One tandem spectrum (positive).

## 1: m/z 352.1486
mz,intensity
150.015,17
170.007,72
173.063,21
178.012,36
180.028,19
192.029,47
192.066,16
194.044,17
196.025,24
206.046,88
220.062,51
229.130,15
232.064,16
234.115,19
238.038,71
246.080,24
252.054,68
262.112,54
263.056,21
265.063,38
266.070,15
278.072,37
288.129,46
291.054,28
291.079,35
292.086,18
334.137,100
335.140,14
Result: Neutral losses: H2O to 334.137. Observed at 4.3 min.

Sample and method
Organism or sample type: Boletopsis grisea group
Instrument: impact HD
Material: mushroom fruiting body tissue
Extract: methanol
Setting: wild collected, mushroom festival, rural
Title: Mount Pisgah Mushrooms 2019 Samples
